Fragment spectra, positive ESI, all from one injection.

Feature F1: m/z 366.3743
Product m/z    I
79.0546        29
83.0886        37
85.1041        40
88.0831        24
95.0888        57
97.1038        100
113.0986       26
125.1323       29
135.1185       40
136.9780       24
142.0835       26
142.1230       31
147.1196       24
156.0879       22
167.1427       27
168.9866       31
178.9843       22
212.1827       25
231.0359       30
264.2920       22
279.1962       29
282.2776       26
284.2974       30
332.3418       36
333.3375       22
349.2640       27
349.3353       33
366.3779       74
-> Ion formula probably C24H48NO+. A better scan would help confirm this. Some main peaks are unassigned, so the spectrum may be mixed. Elutes at 5.1 min.

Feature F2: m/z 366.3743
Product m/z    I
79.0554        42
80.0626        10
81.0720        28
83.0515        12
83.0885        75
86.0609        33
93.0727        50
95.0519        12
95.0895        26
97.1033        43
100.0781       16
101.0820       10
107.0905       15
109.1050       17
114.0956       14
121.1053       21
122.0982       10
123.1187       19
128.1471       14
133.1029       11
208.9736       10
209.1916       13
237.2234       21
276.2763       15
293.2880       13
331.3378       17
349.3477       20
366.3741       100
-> Ion formula probably C24H48NO+. Some main peaks are unassigned, so the spectrum may be mixed. Elutes at 5.1 min.

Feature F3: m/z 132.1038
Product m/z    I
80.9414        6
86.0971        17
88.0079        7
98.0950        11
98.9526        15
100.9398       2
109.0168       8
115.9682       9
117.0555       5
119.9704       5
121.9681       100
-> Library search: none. Formula: undetermined. Elutes at 5.2 min.

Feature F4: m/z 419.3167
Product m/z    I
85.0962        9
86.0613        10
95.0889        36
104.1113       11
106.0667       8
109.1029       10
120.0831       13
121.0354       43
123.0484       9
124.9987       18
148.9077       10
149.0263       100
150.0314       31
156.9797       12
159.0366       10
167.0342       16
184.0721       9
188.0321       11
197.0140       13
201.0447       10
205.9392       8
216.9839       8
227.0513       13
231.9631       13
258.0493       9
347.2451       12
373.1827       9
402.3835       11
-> Ion formula probably C26H43O4+. Some main peaks are unassigned, so the spectrum may be mixed. Elutes at 5.2 min.

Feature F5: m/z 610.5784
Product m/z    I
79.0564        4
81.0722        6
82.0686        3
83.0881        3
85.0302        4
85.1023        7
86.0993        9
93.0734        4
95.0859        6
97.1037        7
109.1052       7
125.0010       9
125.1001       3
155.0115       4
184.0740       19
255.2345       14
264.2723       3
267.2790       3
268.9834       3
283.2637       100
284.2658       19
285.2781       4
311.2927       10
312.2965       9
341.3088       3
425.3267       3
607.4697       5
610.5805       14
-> Ion formula probably C38H76NO4+. (p = 0.66). Elutes at 5.3 min.
Peak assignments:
85.1023 C6H13+
95.0859 C7H11+
255.2345 C16H31O2+
283.2637 C18H35O2+
311.2927 C20H39O2+
610.5805 C38H76NO4+ (precursor)

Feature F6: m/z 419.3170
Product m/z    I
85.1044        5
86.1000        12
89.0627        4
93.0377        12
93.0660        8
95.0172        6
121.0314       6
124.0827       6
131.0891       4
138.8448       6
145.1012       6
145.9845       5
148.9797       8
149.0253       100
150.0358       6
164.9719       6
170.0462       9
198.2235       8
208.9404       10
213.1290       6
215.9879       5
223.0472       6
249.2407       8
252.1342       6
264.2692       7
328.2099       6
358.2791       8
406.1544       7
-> Ion formula probably C26H43O4+. Likely class: Benzene and substituted derivatives. (p = 0.68). Elutes at 5.3 min.
Peak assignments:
145.1012 C11H13+
149.0253 C8H5O3+
213.1290 C15H17O+

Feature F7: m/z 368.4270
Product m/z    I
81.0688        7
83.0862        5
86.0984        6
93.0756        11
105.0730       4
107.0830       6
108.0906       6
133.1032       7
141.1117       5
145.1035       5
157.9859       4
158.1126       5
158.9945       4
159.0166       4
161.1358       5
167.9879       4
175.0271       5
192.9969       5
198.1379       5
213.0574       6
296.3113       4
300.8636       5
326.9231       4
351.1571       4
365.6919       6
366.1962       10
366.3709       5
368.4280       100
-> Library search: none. Formula: undetermined. Elutes at 5.4 min.

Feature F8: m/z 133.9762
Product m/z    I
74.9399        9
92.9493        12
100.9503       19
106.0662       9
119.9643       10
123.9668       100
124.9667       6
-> Likely inorganic or metal-containing ion. (p = 0.80). Elutes at 5.5 min.

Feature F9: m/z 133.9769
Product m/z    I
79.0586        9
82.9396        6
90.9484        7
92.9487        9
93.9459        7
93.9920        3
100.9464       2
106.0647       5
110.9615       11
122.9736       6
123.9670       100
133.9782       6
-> Likely inorganic or metal-containing ion. (p = 0.80). Elutes at 5.5 min.

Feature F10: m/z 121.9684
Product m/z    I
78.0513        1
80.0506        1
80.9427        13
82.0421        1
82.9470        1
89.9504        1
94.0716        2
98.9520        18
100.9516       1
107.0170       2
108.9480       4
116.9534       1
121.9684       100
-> Likely inorganic or metal-containing ion. (p = 0.80). Elutes at 5.5 min.

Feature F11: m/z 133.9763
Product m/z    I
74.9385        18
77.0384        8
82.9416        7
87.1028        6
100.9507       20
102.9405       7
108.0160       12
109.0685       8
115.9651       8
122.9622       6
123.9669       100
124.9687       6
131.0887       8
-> Likely inorganic or metal-containing ion. (p = 0.80). Elutes at 5.5 min.

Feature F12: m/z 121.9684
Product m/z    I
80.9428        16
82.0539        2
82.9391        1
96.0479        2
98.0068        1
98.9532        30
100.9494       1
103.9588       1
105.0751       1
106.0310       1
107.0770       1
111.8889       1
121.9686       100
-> Likely inorganic or metal-containing ion. (p = 0.80). Elutes at 5.5 min.

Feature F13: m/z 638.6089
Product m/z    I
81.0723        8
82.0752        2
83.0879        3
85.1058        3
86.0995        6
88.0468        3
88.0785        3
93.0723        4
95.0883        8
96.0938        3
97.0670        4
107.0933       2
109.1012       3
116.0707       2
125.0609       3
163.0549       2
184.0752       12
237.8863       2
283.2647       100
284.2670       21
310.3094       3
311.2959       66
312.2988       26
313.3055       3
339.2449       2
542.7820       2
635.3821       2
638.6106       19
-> Ion formula probably C40H80NO4+. (p = 0.85). Elutes at 5.5 min.
Peak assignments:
283.2647 C18H35O2+
311.2959 C20H39O2+
638.6106 C40H80NO4+ (precursor)

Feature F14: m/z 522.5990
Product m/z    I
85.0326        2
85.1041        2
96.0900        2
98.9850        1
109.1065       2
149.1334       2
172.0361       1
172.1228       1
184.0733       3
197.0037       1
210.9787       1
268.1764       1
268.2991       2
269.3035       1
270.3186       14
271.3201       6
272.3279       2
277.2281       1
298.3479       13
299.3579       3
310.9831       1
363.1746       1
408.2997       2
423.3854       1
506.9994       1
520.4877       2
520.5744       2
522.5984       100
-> Ion formula probably C36H76N+. Likely class: Organonitrogen compounds. (p = 0.81). Elutes at 5.6 min.
Peak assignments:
268.2991 C18H38N+
270.3186 C18H40N+
298.3479 C20H44N+
522.5984 C36H76N+ (precursor)

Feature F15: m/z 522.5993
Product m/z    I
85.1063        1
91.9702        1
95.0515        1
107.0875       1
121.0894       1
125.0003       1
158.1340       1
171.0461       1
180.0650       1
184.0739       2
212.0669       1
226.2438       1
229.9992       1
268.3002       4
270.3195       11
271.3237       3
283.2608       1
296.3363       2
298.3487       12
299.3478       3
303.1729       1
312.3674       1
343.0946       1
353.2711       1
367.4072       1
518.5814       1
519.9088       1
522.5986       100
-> Ion formula probably C36H76N+. Elutes at 5.6 min.

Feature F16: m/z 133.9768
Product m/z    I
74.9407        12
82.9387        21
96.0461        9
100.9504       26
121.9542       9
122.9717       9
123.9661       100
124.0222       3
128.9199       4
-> Likely inorganic or metal-containing ion. (p = 0.80). Elutes at 5.6 min.

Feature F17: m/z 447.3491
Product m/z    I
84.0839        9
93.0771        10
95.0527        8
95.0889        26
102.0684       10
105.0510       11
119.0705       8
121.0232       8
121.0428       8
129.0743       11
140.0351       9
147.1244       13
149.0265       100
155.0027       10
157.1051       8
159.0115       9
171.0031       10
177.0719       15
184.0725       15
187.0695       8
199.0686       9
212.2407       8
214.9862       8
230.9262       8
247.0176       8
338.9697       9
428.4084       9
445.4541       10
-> Ion formula probably C28H47O4+. Some main peaks are unassigned, so the spectrum may be mixed. Elutes at 5.6 min.

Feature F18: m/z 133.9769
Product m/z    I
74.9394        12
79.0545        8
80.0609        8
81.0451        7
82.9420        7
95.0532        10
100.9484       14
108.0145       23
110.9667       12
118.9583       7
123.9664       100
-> Likely inorganic or metal-containing ion. A better scan would help confirm this. (p = 0.78). Elutes at 5.6 min.

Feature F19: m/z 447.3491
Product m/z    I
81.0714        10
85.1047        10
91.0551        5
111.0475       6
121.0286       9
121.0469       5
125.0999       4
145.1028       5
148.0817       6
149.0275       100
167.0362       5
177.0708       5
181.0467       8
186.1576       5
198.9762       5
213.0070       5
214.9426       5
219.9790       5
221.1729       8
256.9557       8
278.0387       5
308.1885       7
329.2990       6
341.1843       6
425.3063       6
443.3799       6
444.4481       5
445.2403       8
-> The ion is C28H47O4+. Some main peaks are unassigned, so the spectrum may be mixed. Elutes at 5.6 min.

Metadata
The study covers: Mus musculus, Leishmania major
Acquired on: maXis
Preparation in this study: Tissue homogenized with a bead in 50% methanol (aqueous), then 3:1 dichloromethane:methanol (organic). Kinetex C8 column, water/acetonitrile with 0.1% formic acid, maXis Impact HD QTOF, positive mode, data-dependent MS/MS.
Dataset: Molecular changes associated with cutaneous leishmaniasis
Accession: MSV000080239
